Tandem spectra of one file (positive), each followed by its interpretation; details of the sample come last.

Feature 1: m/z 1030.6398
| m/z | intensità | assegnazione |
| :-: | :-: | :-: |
| 320.2307 | 15 |  |
| 391.2676 | 23 |  |
| 481.2630 | 16 |  |
| 594.3472 | 11 |  |
| 643.4400 | 10 |  |
| 707.4310 | 9 |  |
| 714.4772 | 13 |  |
| 786.4614 | 9 |  |
| 917.5563 | 9 | C45H78N6NaO12+ |
| 1030.6401 | 100 | C51H89N7NaO13+ precursor |
Call: Ion C51H89N7NaO13+, likely [M+Na]+ of C51H89N7O13; structure open. Retention 365 s.
Ranked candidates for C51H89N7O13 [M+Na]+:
9% CCC(C)C1NC(=O)C(CC(C)C)NC(=O)C(CC(=O)O)NC(=O)C(C(C)C)NC(=O)C(CC(C)C)NC(=O)C(CC(C)C)NC(=O)C(CCC(=O)O)NC(=O)CC(CCCCCCCC(C)C)OC1=O
9% Surfactin A, CC(C)CCCCCCCC1CC(=O)NC(CCC(=O)O)C(=O)NC(CC(C)C)C(=O)NC(CC(C)C)C(=O)NC(C(C)C)C(=O)NC(CC(=O)O)C(=O)NC(CC(C)C)C(=O)NC(CC(C)C)C(=O)O1
8% CCC(C)CCCCCCC1CC(=O)NC(CCC(=O)O)C(=O)NC(CC(C)C)C(=O)NC(CC(C)C)C(=O)NC(C(C)C)C(=O)NC(CC(=O)O)C(=O)NC(CC(C)C)C(=O)NC(C(C)CC)C(=O)O1
8% Gageostatin C, CCC(C)CC(C)CCCC=CC(=O)NC(CCC(=O)O)C(=O)NC(CC(C)C)C(=O)NC(CC(C)C)C(=O)NC(C(=O)NC(CC(=O)O)C(=O)NC(CC(C)C)C(=O)NC(CC(C)C)C(=O)O)C(C)C
4% CCC(C)CCCCCCC1CC(=O)NC(CCC(=O)O)C(=O)NC(CC(C)C)C(=O)NC(CC(C)C)C(=O)NC(C(C)C)C(=O)NC(CC(=O)O)C(=O)NC(CC(C)C)C(=O)NC(CC(C)C)C(=O)O1
62% not listed

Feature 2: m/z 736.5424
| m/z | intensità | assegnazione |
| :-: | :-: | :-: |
| 57.0706 | 13 | C4H9+ |
| 74.0970 | 100 | C4H12N+ |
| 383.1406 | 4 |  |
| 439.2031 | 6 | C31H28NaO+ |
| 495.2658 | 11 | C35H36NaO+ |
| 551.3280 | 6 | C39H44NaO+ |
| 607.3904 | 4 |  |
Call: Ion formula probably C51H71NNaO+. This scan alone may not settle the call. Retention 386 s.

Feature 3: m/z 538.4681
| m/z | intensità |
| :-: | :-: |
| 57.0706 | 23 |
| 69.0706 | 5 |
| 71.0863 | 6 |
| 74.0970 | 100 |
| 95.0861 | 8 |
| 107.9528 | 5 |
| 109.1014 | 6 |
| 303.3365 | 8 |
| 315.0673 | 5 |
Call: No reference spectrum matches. No confident formula. Low-mass fragments fit 109.1014 C8H13+, 95.0861 C7H11+, 74.0970 C4H12N+, 71.0863 C5H11+, 69.0706 C5H9+, 57.0706 C4H9+. Retention 361 s.

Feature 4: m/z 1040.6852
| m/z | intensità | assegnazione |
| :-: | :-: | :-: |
| 84.0448 | 21 | C4H6NO+ |
| 86.0969 | 100 | C5H12N+ |
| 102.0553 | 41 | C4H8NO2+ |
| 199.1807 | 24 | C11H23N2O+ |
| 201.1232 | 19 | C9H17N2O3+ |
| 226.2169 | 19 | C14H28NO+ |
| 227.1752 | 27 | C12H23N2O2+ |
| 328.2484 | 20 | C18H34NO4+ |
| 356.2429 | 68 |  |
| 469.3278 | 41 |  |
Call: [M+H]+ of C52H93N7O14; a weak lead is CCCCCCCCCCCC(O)CC(=O)NC(CCC(=O)O)C(=O)NC(CC(C)C)C(=O)NC(CC(C)C)C(=O)NC(C(=O)NC(CC(=O)O)C(=O)NC(CC(C)C)C(=O)NC(CC(C)C)C(=O)O)C(C)C or something close to it. Likely class: Carboxylic acids and derivatives. Retention 358 s.
Ranked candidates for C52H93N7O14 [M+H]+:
14% CC(C)CCCCCCCCC(O)CC(=O)NC(CCC(=O)O)C(=O)NC(CC(C)C)C(=O)NC(CC(C)C)C(=O)NC(C(=O)NC(CC(=O)O)C(=O)NC(CC(C)C)C(=O)NC(CC(C)C)C(=O)O)C(C)C
8% Gageostatin A, CCC(C)CCCCCCCC(O)CC(=O)NC(CCC(=O)O)C(=O)NC(CC(C)C)C(=O)NC(CC(C)C)C(=O)NC(C(=O)NC(CC(=O)O)C(=O)NC(CC(C)C)C(=O)NC(CC(C)C)C(=O)O)C(C)C
7% CCCCCCCCCCCC(O)CC(=O)NC(CCC(=O)O)C(=O)NC(CC(C)C)C(=O)NC(CC(C)C)C(=O)NC(C(=O)NC(CC(=O)O)C(=O)NC(CC(C)C)C(=O)NC(CC(C)C)C(=O)O)C(C)C
71% not listed

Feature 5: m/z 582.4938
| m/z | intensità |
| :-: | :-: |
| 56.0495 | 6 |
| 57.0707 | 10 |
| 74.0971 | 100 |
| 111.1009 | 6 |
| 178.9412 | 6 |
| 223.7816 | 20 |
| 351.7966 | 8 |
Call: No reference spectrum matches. No confident formula. Low-mass fragments fit 74.0971 C4H12N+, 57.0707 C4H9+, 56.0495 C3H6N+. Retention 360 s.

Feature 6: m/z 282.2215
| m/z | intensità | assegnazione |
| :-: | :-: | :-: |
| 68.0118 | 3 |  |
| 89.9025 | 3 |  |
| 89.9847 | 3 |  |
| 134.0965 | 14 | C9H12N+ |
| 211.1353 | 6 | C15H17N+• |
| 282.2216 | 100 | C20H28N+ precursor |
Call: Ion C20H28N+, likely [M+H]+ of C20H27N; structure open. Retention 373 s.

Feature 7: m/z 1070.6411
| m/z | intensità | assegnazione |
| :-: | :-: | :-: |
| 84.0449 | 34 | C4H6NO+ |
| 86.0969 | 100 | C5H12N+ |
| 102.0554 | 29 | C4H8NO2+ |
| 180.1020 | 49 |  |
| 261.1264 | 29 |  |
| 352.2474 | 26 | C16H30N7O2+ |
| 362.1377 | 16 |  |
| 370.2567 | 18 |  |
| 475.2218 | 24 |  |
| 719.3931 | 16 |  |
Call: Ion C52H92N7O14S+, likely [M+H]+ of C52H91N7O14S; structure open. Retention 355 s.

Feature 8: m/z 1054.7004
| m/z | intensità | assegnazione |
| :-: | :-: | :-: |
| 84.0448 | 18 | C4H6NO+ |
| 86.0969 | 100 | C5H12N+ |
| 102.0553 | 38 | C4H8NO2+ |
| 199.1805 | 25 | C11H23N2O+ |
| 227.1753 | 29 | C12H23N2O2+ |
| 240.2323 | 20 | C15H30NO+ |
| 342.2637 | 16 | C19H36NO4+ |
| 370.2584 | 69 |  |
| 441.2705 | 18 |  |
| 483.3425 | 42 |  |
Call: [M+H]+ of C53H95N7O14; a weak lead is CCC(C)CCCCCCCCC(O)CC(=O)NC(CCC(=O)O)C(=O)NC(CC(C)C)C(=O)NC(CC(C)C)C(=O)NC(C(=O)NC(CC(=O)O)C(=O)NC(CC(C)C)C(=O)NC(CC(C)C)C(=O)O)C(C)C or something close to it. Likely class: Carboxylic acids and derivatives. Retention 363 s.
Ranked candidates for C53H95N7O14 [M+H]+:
19% CCC(C)CCCCCCCCC(O)CC(=O)NC(CCC(=O)O)C(=O)NC(CC(C)C)C(=O)NC(CC(C)C)C(=O)NC(C(=O)NC(CC(=O)O)C(=O)NC(CC(C)C)C(=O)NC(CC(C)C)C(=O)O)C(C)C
12% CC(C)CCCCCCCCCC(O)CC(=O)NC(CCC(=O)O)C(=O)NC(CC(C)C)C(=O)NC(CC(C)C)C(=O)NC(C(=O)NC(CC(=O)O)C(=O)NC(CC(C)C)C(=O)NC(CC(C)C)C(=O)O)C(C)C
5% Gageostatin B, CCC(C)CC(C)CCCCCC(O)CC(=O)NC(CCC(=O)O)C(=O)NC(CC(C)C)C(=O)NC(CC(C)C)C(=O)NC(C(=O)NC(CC(=O)O)C(=O)NC(CC(C)C)C(=O)NC(CC(C)C)C(=O)O)C(C)C
64% not listed

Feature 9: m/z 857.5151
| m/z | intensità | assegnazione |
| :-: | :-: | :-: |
| 67.0546 | 6 | C5H7+ |
| 81.0706 | 11 | C6H9+ |
| 85.1016 | 6 | C6H13+ |
| 95.0859 | 14 | C7H11+ |
| 109.1017 | 6 | C8H13+ |
| 203.0530 | 9 | C6H12NaO6+ |
| 265.0070 | 6 |  |
| 283.0188 | 100 | C6H13NaO9P+ |
| 303.3280 | 20 |  |
| 575.5035 | 12 |  |
Call: Ion C43H79NaO13P+, likely [M+Na]+ of C43H79O13P; structure open. Likely class: Glycerophospholipids. This scan alone may not settle the call. Retention 364 s.

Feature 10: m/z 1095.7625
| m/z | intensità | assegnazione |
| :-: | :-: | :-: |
| 84.0448 | 19 | C4H6NO+ |
| 86.0969 | 100 | C5H12N+ |
| 102.0554 | 17 | C4H8NO2+ |
| 199.1802 | 24 | C11H23N2O+ |
| 201.1235 | 19 | C9H17N2O3+ |
| 227.1758 | 25 | C12H23N2O2+ |
| 352.2475 | 20 |  |
| 370.2583 | 24 |  |
| 441.2702 | 16 |  |
| 671.4343 | 15 |  |
Call: Ion formula probably C56H103N8O13+. Retention 376 s.

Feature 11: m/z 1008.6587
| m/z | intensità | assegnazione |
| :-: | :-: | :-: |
| 72.0814 | 14 | C4H10N+ |
| 84.0449 | 16 | C4H6NO+ |
| 86.0969 | 100 | C5H12N+ |
| 102.0554 | 14 | C4H8NO2+ |
| 199.1805 | 21 | C11H23N2O+ |
| 201.1234 | 17 | C9H17N2O3+ |
| 227.1754 | 18 | C12H23N2O2+ |
| 324.2177 | 12 |  |
| 328.1865 | 11 | C15H26N3O5+ |
| 342.2331 | 13 |  |
Call: Ion C51H90N7O13+, likely [M+H]+ of C51H89N7O13; structure open. Likely class: Peptidomimetics. Retention 370 s.
Ranked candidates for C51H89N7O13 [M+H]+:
30% Surfactin A, CC(C)CCCCCCCC1CC(=O)NC(CCC(=O)O)C(=O)NC(CC(C)C)C(=O)NC(CC(C)C)C(=O)NC(C(C)C)C(=O)NC(CC(=O)O)C(=O)NC(CC(C)C)C(=O)NC(CC(C)C)C(=O)O1
16% CCC(C)CCCCCCC1CC(=O)NC(CCC(=O)O)C(=O)NC(CC(C)C)C(=O)NC(CC(C)C)C(=O)NC(C(C)C)C(=O)NC(CC(=O)O)C(=O)NC(CC(C)C)C(=O)NC(C(C)CC)C(=O)O1
16% CCC(C)CCCCCCC1CC(=O)NC(CCC(=O)O)C(=O)NC(CC(C)C)C(=O)NC(CC(C)C)C(=O)NC(C(C)C)C(=O)NC(CC(=O)O)C(=O)NC(CC(C)C)C(=O)NC(CC(C)C)C(=O)O1
13% CCC(C)C1NC(=O)C(CC(C)C)NC(=O)C(CC(=O)O)NC(=O)C(C(C)C)NC(=O)C(CC(C)C)NC(=O)C(CC(C)C)NC(=O)C(CCC(=O)O)NC(=O)CC(CCCCCCCC(C)C)OC1=O
25% not listed

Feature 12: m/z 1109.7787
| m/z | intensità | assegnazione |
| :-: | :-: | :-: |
| 84.0449 | 19 | C4H6NO+ |
| 86.0969 | 100 | C5H12N+ |
| 102.0553 | 16 | C4H8NO2+ |
| 199.1805 | 26 | C11H23N2O+ |
| 201.1234 | 18 | C9H17N2O3+ |
| 227.1753 | 22 | C12H23N2O2+ |
| 352.2479 | 21 |  |
| 370.2585 | 17 |  |
| 441.2706 | 16 |  |
| 685.4491 | 20 |  |
Call: Ion C57H105N8O13+, likely [M+NH4]+ of C57H101N7O13; structure open. Likely class: Peptidomimetics. Retention 374 s.

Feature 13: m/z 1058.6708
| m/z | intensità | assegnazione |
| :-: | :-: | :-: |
| 320.2307 | 15 |  |
| 391.2677 | 23 |  |
| 481.2633 | 16 |  |
| 594.3471 | 10 |  |
| 671.4718 | 9 |  |
| 707.4308 | 9 |  |
| 742.5086 | 12 |  |
| 814.4935 | 8 |  |
| 945.5874 | 9 | C47H82N6NaO12+ |
| 1058.6714 | 100 | C53H93N7NaO13+ precursor |
Call: Ion C53H93N7NaO13+, likely [M+Na]+ of C53H93N7O13; structure open. Likely class: Peptidomimetics. Retention 374 s.
Ranked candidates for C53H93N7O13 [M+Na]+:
30% Surfactin C, CC(C)CCCCCCCCCC1CC(O)=NC(CCC(=O)O)C(O)=NC(CC(C)C)C(O)=NC(CC(C)C)C(O)=NC(C(C)C)C(O)=NC(CC(=O)O)C(O)=NC(CC(C)C)C(O)=NC(CC(C)C)C(=O)O1
10% CC(C)CCCCCCCCCCC1OC(=O)C(CC(C)C)NC(=O)C(CC(C)C)NC(=O)C(CC(=O)O)NC(=O)C(C(C)C)NC(=O)C(CC(C)C)NC(=O)C(CC(C)C)NC(=O)C(CCC(=O)O)NC1=O
10% CCCCCCCCCCCCC1CC(=O)NC(CCC(=O)O)C(=O)NC(CC(C)C)C(=O)NC(CC(C)C)C(=O)NC(C(C)C)C(=O)NC(CC(=O)O)C(=O)NC(CC(C)C)C(=O)NC(CC(C)C)C(=O)O1
6% CCC(C)CCCCCCCCC1CC(O)=NC(CCC(=O)O)C(O)=NC(CC(C)C)C(O)=NC(CC(C)C)C(O)=NC(C(C)C)C(O)=NC(CC(=O)O)C(O)=NC(CC(C)C)C(O)=NC(CC(C)C)C(=O)O1
6% CCC(C)CCCCCCCCC1CC(=O)NC(CCC(=O)O)C(=O)NC(CC(C)C)C(=O)NC(CC(C)C)C(=O)NC(C(C)C)C(=O)NC(CC(=O)O)C(=O)NC(CC(C)C)C(=O)NC(C(C)CC)C(=O)O1
38% not listed

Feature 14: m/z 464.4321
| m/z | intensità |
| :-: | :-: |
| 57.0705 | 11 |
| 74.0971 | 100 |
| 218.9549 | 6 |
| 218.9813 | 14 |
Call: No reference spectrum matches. No confident formula. Low-mass fragments fit 74.0971 C4H12N+, 57.0705 C4H9+. Retention 369 s.

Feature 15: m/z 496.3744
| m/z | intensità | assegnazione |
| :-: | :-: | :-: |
| 70.0658 | 29 | C4H8N+ |
| 84.0449 | 12 | C4H6NO+ |
| 102.0553 | 21 | C4H8NO2+ |
| 115.0868 | 100 | C5H11N2O+ |
Call: Ion formula probably C27H50N3O5+. Retention 351 s.

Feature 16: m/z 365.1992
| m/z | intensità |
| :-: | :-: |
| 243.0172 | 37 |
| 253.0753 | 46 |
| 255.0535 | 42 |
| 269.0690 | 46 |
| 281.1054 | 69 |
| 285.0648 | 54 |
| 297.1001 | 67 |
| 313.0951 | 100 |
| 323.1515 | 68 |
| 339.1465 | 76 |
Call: Probably not a sample metabolite as such: iron adduct ion, FeC16H37O5+. Retention 356 s.

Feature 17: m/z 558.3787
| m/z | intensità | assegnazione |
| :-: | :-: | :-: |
| 57.0707 | 9 | C4H9+ |
| 74.0970 | 100 |  |
| 133.1011 | 10 | C10H13+ |
| 218.8765 | 24 |  |
| 250.8246 | 4 |  |
| 286.2475 | 3 |  |
| 303.3133 | 5 |  |
Call: Ion formula probably C33H52NO6+. This scan alone may not settle the call. Retention 361 s.

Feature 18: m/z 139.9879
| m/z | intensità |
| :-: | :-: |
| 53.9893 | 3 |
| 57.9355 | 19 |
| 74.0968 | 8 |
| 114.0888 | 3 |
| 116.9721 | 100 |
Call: Likely inorganic or metal-containing ion. This scan alone may not settle the call. Retention 346 s.

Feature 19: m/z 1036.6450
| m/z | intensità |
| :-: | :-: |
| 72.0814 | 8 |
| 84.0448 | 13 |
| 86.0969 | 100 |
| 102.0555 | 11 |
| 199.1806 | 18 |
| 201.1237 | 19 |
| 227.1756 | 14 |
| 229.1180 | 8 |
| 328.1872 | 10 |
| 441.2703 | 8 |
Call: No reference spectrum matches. No confident formula. Low-mass fragments fit 102.0555 C4H8NO2+, 86.0969 C5H12N+, 84.0448 C4H6NO+, 72.0814 C4H10N+. Retention 362 s.

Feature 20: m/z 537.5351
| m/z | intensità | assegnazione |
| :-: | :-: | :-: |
| 57.0707 | 4 |  |
| 281.2950 | 20 | C18H37N2+ |
| 282.2791 | 100 | C18H36NO+ |
| 299.3060 | 11 | C18H39N2O+ |
Call: Likely N-[2-(hexadecanoylamino)ethyl]hexadecanamide, CCCCCCCCCCCCCCCC(=O)NCCNC(=O)CCCCCCCCCCCCCCC or a close isomer (C34H68N2O2, [M+H]+). Likely class: Fatty Acyls. Retention 379 s.
Ranked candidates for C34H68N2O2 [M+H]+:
72% N-[2-(hexadecanoylamino)ethyl]hexadecanamide, CCCCCCCCCCCCCCCC(=O)NCCNC(=O)CCCCCCCCCCCCCCC
4% 2-hexyl-N-[2-(2-hexyldecanoylamino)ethyl]decanamide, CCCCCCCCC(CCCCCC)C(=O)NCCNC(=O)C(CCCCCC)CCCCCCCC
24% not listed

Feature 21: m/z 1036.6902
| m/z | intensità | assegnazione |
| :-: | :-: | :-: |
| 72.0814 | 11 | C4H10N+ |
| 84.0449 | 18 | C4H6NO+ |
| 86.0969 | 100 | C5H12N+ |
| 102.0553 | 14 | C4H8NO2+ |
| 199.1804 | 23 | C11H23N2O+ |
| 201.1233 | 17 | C9H17N2O3+ |
| 227.1753 | 19 | C12H23N2O2+ |
| 352.2479 | 15 |  |
| 370.2583 | 14 |  |
| 441.2707 | 11 |  |
Call: Ion C53H94N7O13+, likely [M+H]+ of C53H93N7O13; structure open. Likely class: Peptidomimetics. Retention 378 s.
Ranked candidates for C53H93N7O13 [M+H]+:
30% Surfactin C, CC(C)CCCCCCCCCC1CC(O)=NC(CCC(=O)O)C(O)=NC(CC(C)C)C(O)=NC(CC(C)C)C(O)=NC(C(C)C)C(O)=NC(CC(=O)O)C(O)=NC(CC(C)C)C(O)=NC(CC(C)C)C(=O)O1
15% CCCCCCCCCCCCC1CC(=O)NC(CCC(=O)O)C(=O)NC(CC(C)C)C(=O)NC(CC(C)C)C(=O)NC(C(C)C)C(=O)NC(CC(=O)O)C(=O)NC(CC(C)C)C(=O)NC(CC(C)C)C(=O)O1
7% CC(C)CCCCCCCCCCC1OC(=O)C(CC(C)C)NC(=O)C(CC(C)C)NC(=O)C(CC(=O)O)NC(=O)C(C(C)C)NC(=O)C(CC(C)C)NC(=O)C(CC(C)C)NC(=O)C(CCC(=O)O)NC1=O
6% CCC(C)CCCCCCCCC1CC(O)=NC(CCC(=O)O)C(O)=NC(CC(C)C)C(O)=NC(CC(C)C)C(O)=NC(C(C)C)C(O)=NC(CC(=O)O)C(O)=NC(CC(C)C)C(O)=NC(CC(C)C)C(=O)O1
5% CCC(C)CCCCCCCCC1CC(=O)NC(CCC(=O)O)C(=O)NC(CC(C)C)C(=O)NC(CC(C)C)C(=O)NC(C(C)C)C(=O)NC(CC(=O)O)C(=O)NC(CC(C)C)C(=O)NC(C(C)CC)C(=O)O1
37% not listed

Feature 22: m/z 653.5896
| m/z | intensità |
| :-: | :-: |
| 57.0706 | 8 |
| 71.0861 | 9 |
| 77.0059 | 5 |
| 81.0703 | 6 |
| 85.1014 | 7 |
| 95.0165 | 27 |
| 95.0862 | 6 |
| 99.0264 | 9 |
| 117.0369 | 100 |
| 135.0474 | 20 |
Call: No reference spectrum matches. Ranked ion formulas (unconfirmed): C41H81O3S+, score 0.12. Low-mass fragments fit 95.0862 C7H11+, 85.1014 C6H13+, 81.0703 C6H9+, 71.0861 C5H11+, 57.0706 C4H9+. Retention 379 s.

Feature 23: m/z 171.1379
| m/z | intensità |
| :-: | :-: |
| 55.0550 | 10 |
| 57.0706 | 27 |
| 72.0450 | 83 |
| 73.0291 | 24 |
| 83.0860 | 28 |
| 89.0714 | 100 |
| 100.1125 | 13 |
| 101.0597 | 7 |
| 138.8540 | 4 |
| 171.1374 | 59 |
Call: Ion C10H19O2+, likely [M+H]+ of C10H18O2; structure open. Retention 371 s.

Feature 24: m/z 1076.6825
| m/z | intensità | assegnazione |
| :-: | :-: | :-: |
| 320.2298 | 10 | C13H30N5O4+ |
| 391.2669 | 16 | C16H35N6O5+ |
| 481.2617 | 14 |  |
| 594.3442 | 13 |  |
| 707.4265 | 15 |  |
| 760.5146 | 9 |  |
| 832.4982 | 15 |  |
| 850.5106 | 9 |  |
| 963.5828 | 14 |  |
| 1076.6804 | 100 | C53H95N7NaO14+ precursor |
Call: [M+Na]+ of C53H95N7O14; a weak lead is CCC(C)CCCCCCCCC(O)CC(=O)NC(CCC(=O)O)C(=O)NC(CC(C)C)C(=O)NC(CC(C)C)C(=O)NC(C(=O)NC(CC(=O)O)C(=O)NC(CC(C)C)C(=O)NC(CC(C)C)C(=O)O)C(C)C or something close to it. Likely class: Carboxylic acids and derivatives. Retention 363 s.
Ranked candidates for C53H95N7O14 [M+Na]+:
14% CC(C)CCCCCCCCCC(O)CC(=O)NC(CCC(=O)O)C(=O)NC(CC(C)C)C(=O)NC(CC(C)C)C(=O)NC(C(=O)NC(CC(=O)O)C(=O)NC(CC(C)C)C(=O)NC(CC(C)C)C(=O)O)C(C)C
13% CCC(C)CCCCCCCCC(O)CC(=O)NC(CCC(=O)O)C(=O)NC(CC(C)C)C(=O)NC(CC(C)C)C(=O)NC(C(=O)NC(CC(=O)O)C(=O)NC(CC(C)C)C(=O)NC(CC(C)C)C(=O)O)C(C)C
3% Gageostatin B, CCC(C)CC(C)CCCCCC(O)CC(=O)NC(CCC(=O)O)C(=O)NC(CC(C)C)C(=O)NC(CC(C)C)C(=O)NC(C(=O)NC(CC(=O)O)C(=O)NC(CC(C)C)C(=O)NC(CC(C)C)C(=O)O)C(C)C
70% not listed

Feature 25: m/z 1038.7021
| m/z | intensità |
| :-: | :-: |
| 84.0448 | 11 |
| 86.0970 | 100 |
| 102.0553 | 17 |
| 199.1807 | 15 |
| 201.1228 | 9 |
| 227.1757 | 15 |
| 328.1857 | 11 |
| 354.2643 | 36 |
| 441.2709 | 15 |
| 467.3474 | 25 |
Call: [M+H]+ of C53H93N7O13; a weak lead is CCCCCCCCCCCCCC1CC(=O)NC(CCC(=O)O)C(=O)NC(C(C)C)C(=O)NC(CC(C)C)C(=O)NC(C(C)C)C(=O)NC(CC(=O)O)C(=O)NC(CC(C)C)C(=O)NC(CC(C)C)C(=O)O1 or something close to it. Likely class: Peptidomimetics. What was isolated is the M+2 isotope of that ion. Retention 372 s.

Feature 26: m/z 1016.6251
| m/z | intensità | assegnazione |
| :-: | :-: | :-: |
| 320.2301 | 12 | C13H30N5O4+ |
| 391.2671 | 19 |  |
| 481.2631 | 14 |  |
| 594.3483 | 10 |  |
| 629.4214 | 11 |  |
| 700.4614 | 12 |  |
| 772.4449 | 8 |  |
| 790.4557 | 9 |  |
| 903.5429 | 9 |  |
| 1016.6241 | 100 | C50H87N7NaO13+ precursor |
Call: [M+Na]+ of C50H87N7O13; a weak lead is Lipopeptide NO, CC(C)CCCCCCC1CC(=O)NC(CCC(=O)O)C(=O)NC(CC(C)C)C(=O)NC(CC(C)C)C(=O)NC(C(C)C)C(=O)NC(CC(=O)O)C(=O)NC(CC(C)C)C(=O)NC(CC(C)C)C(=O)O1 or something close to it. Likely class: Peptidomimetics. Retention 363 s.
Ranked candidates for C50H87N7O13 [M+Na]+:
16% Lipopeptide NO, CC(C)CCCCCCC1CC(=O)NC(CCC(=O)O)C(=O)NC(CC(C)C)C(=O)NC(CC(C)C)C(=O)NC(C(C)C)C(=O)NC(CC(=O)O)C(=O)NC(CC(C)C)C(=O)NC(CC(C)C)C(=O)O1
9% CCCCCCCCCC1CC(=O)NC(CCC(=O)O)C(=O)NC(CC(C)C)C(=O)NC(CC(C)C)C(=O)NC(C(C)C)C(=O)NC(CC(=O)O)C(=O)NC(CC(C)C)C(=O)NC(CC(C)C)C(=O)O1
3% CCC(C)C1NC(=O)C(CC(C)C)NC(=O)C(CC(=O)O)NC(=O)C(C(C)C)NC(=O)C(CC(C)C)NC(=O)C(CC(C)C)NC(=O)C(CCC(=O)O)NC(=O)CC(CCCCCCC(C)C)OC1=O (in silico)
72% not listed

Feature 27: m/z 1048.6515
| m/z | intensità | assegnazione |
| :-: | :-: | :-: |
| 320.2297 | 14 | C13H30N5O4+ |
| 391.2667 | 32 | C16H35N6O5+ |
| 463.2484 | 15 |  |
| 481.2635 | 26 |  |
| 594.3431 | 18 |  |
| 707.4336 | 22 |  |
| 732.4832 | 15 |  |
| 804.4648 | 18 |  |
| 935.5541 | 17 |  |
| 1048.6506 | 100 | C51H91N7NaO14+ precursor |
Call: [M+Na]+ of C51H91N7O14; a weak lead is CC(C)CCCCCCCC(O)CC(=O)NC(CCC(=O)O)C(=O)NC(CC(C)C)C(=O)NC(CC(C)C)C(=O)NC(C(=O)NC(CC(=O)O)C(=O)NC(CC(C)C)C(=O)NC(CC(C)C)C(=O)O)C(C)C or something close to it. Retention 353 s.
Ranked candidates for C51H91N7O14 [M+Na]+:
53% CC(C)CCCCCCCC(O)CC(=O)NC(CCC(=O)O)C(=O)NC(CC(C)C)C(=O)NC(CC(C)C)C(=O)NC(C(=O)NC(CC(=O)O)C(=O)NC(CC(C)C)C(=O)NC(CC(C)C)C(=O)O)C(C)C
47% not listed

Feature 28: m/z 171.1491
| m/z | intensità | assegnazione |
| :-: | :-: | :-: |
| 55.0550 | 10 | C4H7+ |
| 72.0450 | 88 | C3H6NO+ loss of C6H13N |
| 83.0861 | 24 | C6H11+ loss of C3H8N2O |
| 89.0714 | 100 | C3H9N2O+ loss of C6H10 |
| 100.1124 | 11 | C6H14N+ loss of C3H5NO |
| 171.1491 | 85 | C9H19N2O+ precursor |
Call: Ion C9H19N2O+, likely [M+H]+ of C9H18N2O; structure open. Retention 355 s.
Ranked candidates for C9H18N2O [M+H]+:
28% 3-Cyclohexyl-1,1-dimethylurea, CN(C)C(=O)NC1CCCCC1
72% not listed

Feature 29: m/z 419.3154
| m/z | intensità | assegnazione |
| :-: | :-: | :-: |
| 57.0705 | 62 | C4H9+ |
| 71.0861 | 100 | C5H11+ |
| 85.1016 | 52 | C6H13+ |
| 149.0233 | 90 | C8H5O3+ |
| 167.0339 | 5 | C8H7O4+ |
| 303.3406 | 6 |  |
Call: Ion C26H43O4+, likely [M+H]+ of C26H42O4; structure open. Likely class: Benzene and substituted derivatives. Retention 346 s.
Ranked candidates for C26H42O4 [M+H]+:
30% Diisononyl phthalate, CC(C)CCCCCCOC(=O)c1ccccc1C(=O)OCCCCCCC(C)C
5% Bis(3,5,5-trimethylhexyl) phthalate, CC(CCOC(=O)c1ccccc1C(=O)OCCC(C)CC(C)(C)C)CC(C)(C)C
3% bis(2,4-dimethylheptyl) benzene-1,2-dicarboxylate, CCCC(C)CC(C)COC(=O)c1ccccc1C(=O)OCC(C)CC(C)CCC
62% not listed

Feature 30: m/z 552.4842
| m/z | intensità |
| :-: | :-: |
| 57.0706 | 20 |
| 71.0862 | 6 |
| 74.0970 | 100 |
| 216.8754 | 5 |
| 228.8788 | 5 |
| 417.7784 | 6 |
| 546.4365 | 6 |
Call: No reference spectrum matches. No confident formula. Low-mass fragments fit 74.0970 C4H12N+, 71.0862 C5H11+, 57.0706 C4H9+. Retention 367 s.

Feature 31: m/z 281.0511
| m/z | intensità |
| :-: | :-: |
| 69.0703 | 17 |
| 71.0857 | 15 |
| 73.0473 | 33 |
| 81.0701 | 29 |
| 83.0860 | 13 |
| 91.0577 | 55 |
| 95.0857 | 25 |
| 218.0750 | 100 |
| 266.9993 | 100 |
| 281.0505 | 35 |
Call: Likely siloxane background ion. This scan alone may not settle the call. Retention 359 s.

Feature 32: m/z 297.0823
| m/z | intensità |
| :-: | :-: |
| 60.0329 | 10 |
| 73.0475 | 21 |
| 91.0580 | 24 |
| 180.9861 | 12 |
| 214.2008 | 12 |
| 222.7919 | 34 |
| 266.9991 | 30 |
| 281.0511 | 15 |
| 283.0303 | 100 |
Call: Probably not a sample metabolite as such: iron adduct ion, FeC10H25O4S+. Retention 351 s.

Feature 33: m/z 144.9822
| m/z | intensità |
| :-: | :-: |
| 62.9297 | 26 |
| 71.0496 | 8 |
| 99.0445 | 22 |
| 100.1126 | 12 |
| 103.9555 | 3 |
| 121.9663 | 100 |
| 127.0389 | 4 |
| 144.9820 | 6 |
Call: Likely inorganic or metal-containing ion. Retention 357 s.

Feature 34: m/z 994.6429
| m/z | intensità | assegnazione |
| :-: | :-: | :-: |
| 72.0814 | 16 | C4H10N+ |
| 84.0449 | 17 | C4H6NO+ |
| 86.0969 | 100 | C5H12N+ |
| 102.0553 | 13 | C4H8NO2+ |
| 185.1648 | 10 | C10H21N2O+ |
| 199.1805 | 22 | C11H23N2O+ |
| 201.1234 | 20 | C9H17N2O3+ |
| 227.1754 | 19 | C12H23N2O2+ |
| 310.2014 | 15 | C17H28NO4+ |
| 441.2849 | 13 |  |
Call: Ion C50H88N7O13+, likely [M+H]+ of C50H87N7O13; structure open. Likely class: Peptidomimetics. Retention 363 s.
Ranked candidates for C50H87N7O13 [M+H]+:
23% CCCCCCCCCC1CC(=O)NC(CCC(=O)O)C(=O)NC(CC(C)C)C(=O)NC(CC(C)C)C(=O)NC(C(C)C)C(=O)NC(CC(=O)O)C(=O)NC(CC(C)C)C(=O)NC(CC(C)C)C(=O)O1
20% Lipopeptide NO, CC(C)CCCCCCC1CC(=O)NC(CCC(=O)O)C(=O)NC(CC(C)C)C(=O)NC(CC(C)C)C(=O)NC(C(C)C)C(=O)NC(CC(=O)O)C(=O)NC(CC(C)C)C(=O)NC(CC(C)C)C(=O)O1
57% not listed

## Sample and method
The study covers: Botrytis cinerea, Bacillus subtilis
Mass spectrometer: Q Exactive HF
Method: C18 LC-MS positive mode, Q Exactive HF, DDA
Study: Botrytis-Bacillus - Interaction
Repository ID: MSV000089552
